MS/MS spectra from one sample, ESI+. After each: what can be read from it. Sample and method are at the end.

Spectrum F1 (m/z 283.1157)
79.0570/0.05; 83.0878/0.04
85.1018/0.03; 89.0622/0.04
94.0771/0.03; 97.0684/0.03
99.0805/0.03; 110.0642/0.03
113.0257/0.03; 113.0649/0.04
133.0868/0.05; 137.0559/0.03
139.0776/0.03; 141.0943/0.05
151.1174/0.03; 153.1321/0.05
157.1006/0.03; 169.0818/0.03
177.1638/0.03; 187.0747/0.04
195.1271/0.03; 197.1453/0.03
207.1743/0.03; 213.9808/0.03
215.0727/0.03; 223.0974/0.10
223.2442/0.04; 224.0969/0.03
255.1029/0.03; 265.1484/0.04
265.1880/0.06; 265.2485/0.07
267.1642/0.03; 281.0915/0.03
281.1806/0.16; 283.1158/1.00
Best ion formula, uncertain: C12H20NaO6+. This scan alone may not settle the call. RT 2.7 min.

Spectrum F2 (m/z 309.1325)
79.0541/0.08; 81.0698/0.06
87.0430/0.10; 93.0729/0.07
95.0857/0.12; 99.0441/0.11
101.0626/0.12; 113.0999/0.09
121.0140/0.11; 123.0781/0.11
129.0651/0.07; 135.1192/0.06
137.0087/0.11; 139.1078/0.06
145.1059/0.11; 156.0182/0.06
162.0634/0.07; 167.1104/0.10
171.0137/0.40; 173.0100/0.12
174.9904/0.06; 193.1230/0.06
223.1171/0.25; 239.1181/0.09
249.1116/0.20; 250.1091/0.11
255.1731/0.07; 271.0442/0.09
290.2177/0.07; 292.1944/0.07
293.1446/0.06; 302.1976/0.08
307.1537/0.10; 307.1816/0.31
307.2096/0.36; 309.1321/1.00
Best ion formula, uncertain: C16H21O6+. The call may need more than this one scan. RT 2.7 min.

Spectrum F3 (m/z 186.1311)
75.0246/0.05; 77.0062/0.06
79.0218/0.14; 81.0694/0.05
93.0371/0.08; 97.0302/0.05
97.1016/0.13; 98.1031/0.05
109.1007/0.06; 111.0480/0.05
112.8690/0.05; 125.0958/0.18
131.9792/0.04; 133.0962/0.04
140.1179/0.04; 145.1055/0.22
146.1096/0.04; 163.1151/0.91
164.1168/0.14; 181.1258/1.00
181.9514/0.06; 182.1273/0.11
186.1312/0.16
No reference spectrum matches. No confident formula. By mass alone: 109.1007 C8H13+, 97.1016 C7H13+. RT 2.7 min.

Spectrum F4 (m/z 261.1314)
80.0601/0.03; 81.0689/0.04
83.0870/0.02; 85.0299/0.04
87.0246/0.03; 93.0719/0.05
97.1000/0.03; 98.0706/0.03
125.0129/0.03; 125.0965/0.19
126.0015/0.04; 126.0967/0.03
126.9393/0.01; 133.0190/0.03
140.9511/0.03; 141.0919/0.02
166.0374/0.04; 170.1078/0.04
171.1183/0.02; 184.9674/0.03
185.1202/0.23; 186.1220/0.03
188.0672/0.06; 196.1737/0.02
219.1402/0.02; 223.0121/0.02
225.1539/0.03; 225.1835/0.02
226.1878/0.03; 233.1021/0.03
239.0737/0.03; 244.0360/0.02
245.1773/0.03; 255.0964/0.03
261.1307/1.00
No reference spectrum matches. No confident formula. Neutral losses: HCl to 225.1539, C6H12O6 to 81.0689. By mass alone: 125.0965 C8H13O+, 98.0706 C4H8N3+. RT 2.7 min.

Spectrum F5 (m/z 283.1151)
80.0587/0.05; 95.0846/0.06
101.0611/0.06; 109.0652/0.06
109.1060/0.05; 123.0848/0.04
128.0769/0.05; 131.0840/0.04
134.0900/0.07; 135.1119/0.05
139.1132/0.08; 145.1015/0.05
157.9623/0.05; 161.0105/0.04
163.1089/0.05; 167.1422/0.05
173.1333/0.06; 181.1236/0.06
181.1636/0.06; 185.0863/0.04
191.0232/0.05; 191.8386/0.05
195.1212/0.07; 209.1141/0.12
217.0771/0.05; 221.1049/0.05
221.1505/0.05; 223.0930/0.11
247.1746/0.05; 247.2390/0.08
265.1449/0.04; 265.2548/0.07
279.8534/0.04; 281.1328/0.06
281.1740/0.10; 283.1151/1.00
Best ion formula, uncertain: C12H20NaO6+. RT 2.7 min.

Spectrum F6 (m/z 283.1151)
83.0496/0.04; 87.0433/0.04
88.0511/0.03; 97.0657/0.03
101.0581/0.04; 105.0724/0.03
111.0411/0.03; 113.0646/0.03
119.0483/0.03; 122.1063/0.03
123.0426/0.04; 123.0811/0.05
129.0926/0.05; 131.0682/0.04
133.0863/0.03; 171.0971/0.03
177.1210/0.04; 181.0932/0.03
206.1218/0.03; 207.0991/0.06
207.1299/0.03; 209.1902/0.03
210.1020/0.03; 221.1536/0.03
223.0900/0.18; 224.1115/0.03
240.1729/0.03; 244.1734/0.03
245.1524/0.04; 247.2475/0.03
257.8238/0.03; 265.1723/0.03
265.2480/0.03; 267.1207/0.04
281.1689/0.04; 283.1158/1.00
Best ion formula, uncertain: C12H20NaO6+. RT 2.7 min.

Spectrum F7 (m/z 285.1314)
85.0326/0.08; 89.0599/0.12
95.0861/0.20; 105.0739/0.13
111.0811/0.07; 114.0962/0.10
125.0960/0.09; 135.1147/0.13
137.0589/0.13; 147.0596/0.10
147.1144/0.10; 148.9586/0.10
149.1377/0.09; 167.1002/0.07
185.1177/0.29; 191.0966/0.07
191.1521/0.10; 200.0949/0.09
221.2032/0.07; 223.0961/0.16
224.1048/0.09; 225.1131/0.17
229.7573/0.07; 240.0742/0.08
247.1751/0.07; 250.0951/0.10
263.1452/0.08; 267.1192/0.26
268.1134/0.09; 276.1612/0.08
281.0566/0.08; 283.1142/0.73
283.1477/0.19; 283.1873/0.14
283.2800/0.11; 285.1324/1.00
Best ion formula, uncertain: C12H22NaO6+. RT 2.7 min.

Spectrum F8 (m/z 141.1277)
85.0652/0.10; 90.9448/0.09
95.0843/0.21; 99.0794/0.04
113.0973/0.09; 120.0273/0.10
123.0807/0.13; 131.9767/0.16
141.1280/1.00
Best ion formula, uncertain: C9H17O+. This scan alone may not settle the call. RT 2.7 min.

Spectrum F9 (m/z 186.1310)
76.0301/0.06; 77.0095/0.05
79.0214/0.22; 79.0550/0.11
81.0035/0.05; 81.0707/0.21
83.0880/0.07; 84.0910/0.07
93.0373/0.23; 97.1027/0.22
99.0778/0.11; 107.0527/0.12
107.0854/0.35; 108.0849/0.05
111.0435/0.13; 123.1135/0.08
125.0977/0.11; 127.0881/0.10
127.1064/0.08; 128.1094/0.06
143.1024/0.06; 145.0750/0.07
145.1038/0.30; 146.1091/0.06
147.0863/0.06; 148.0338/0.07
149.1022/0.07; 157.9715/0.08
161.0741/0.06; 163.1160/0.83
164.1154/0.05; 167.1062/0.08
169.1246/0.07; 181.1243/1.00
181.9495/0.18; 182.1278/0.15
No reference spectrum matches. No confident formula. By mass alone: 81.0707 C6H9+. RT 2.7 min.

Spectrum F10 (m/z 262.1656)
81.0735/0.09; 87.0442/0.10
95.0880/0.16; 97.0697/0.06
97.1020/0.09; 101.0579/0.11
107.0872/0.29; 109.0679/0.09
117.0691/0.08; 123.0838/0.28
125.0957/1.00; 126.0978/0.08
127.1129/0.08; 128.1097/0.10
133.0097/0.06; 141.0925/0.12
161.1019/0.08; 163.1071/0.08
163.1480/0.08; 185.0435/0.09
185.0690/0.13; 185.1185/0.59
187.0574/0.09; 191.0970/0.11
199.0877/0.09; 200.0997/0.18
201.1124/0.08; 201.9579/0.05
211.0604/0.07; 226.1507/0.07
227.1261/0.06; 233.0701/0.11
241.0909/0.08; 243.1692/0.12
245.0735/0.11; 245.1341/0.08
Best ion formula, uncertain: C12H24NO5+. RT 2.7 min.

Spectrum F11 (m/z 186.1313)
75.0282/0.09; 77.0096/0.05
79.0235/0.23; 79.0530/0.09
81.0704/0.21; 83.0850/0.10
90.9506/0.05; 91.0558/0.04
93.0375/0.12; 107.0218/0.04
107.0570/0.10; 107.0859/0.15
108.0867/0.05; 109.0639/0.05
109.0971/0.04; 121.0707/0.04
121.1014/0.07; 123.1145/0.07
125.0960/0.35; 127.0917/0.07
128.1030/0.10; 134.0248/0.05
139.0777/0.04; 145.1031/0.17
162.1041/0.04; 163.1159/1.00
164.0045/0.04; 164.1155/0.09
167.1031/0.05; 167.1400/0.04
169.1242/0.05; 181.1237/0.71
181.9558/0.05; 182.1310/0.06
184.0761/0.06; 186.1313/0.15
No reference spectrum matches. No confident formula. By mass alone: 83.0850 C6H11+, 81.0704 C6H9+. RT 2.7 min.

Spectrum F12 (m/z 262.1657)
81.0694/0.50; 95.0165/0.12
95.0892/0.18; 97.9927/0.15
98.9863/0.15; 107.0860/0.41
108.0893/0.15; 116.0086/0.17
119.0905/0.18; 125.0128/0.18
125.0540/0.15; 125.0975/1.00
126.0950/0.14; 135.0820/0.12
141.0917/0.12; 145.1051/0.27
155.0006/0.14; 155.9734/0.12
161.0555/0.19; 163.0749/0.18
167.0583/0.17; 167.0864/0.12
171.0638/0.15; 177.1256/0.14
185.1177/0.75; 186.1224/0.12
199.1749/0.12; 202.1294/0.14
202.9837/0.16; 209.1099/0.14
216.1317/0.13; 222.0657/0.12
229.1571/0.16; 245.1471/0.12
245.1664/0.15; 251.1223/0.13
Best ion formula, uncertain: C12H24NO5+. RT 2.7 min.

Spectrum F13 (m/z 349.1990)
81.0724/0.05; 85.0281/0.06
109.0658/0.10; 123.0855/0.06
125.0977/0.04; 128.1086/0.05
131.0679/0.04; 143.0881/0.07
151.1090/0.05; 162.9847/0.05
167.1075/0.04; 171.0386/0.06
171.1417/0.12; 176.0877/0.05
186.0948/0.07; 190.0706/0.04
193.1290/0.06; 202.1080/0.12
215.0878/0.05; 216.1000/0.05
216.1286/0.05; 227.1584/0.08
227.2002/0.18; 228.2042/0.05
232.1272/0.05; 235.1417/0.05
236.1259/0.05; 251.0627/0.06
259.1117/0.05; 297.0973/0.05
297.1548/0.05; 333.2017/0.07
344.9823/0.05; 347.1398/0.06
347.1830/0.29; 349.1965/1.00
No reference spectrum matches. No confident formula. By mass alone: 167.1075 C10H15O2+, 109.0658 C7H9O+, 85.0281 C4H5O2+. RT 2.7 min.

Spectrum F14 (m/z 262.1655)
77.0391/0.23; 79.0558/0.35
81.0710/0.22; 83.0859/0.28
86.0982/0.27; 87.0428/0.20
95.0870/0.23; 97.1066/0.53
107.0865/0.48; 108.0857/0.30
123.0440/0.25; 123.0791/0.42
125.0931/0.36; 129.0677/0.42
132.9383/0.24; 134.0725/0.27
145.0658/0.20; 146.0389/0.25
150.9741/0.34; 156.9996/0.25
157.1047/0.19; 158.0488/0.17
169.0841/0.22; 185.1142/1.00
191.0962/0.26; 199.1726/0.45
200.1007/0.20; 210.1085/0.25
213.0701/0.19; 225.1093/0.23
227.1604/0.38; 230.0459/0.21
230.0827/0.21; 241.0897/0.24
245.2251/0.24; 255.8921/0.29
Best ion formula, uncertain: C12H24NO5+. This scan alone may not settle the call. RT 2.7 min.

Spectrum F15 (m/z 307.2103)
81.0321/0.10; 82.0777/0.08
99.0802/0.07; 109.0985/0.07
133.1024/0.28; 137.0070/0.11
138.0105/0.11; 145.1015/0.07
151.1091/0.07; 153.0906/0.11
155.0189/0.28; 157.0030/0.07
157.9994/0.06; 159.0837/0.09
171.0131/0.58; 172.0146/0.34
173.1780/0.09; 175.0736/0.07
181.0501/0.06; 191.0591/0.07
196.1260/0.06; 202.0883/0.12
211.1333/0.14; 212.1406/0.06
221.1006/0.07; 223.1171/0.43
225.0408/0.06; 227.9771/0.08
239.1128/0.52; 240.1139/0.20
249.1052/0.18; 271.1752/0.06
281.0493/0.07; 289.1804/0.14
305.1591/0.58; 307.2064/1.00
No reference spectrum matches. No confident formula. By mass alone: 145.1015 C11H13+. RT 2.7 min.

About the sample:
MS platform: maXis
Run type: blank
Method: RP C18 LC-MS/MS positive, maXis qTOF
Study: AMG 500 antibiotics 09222016
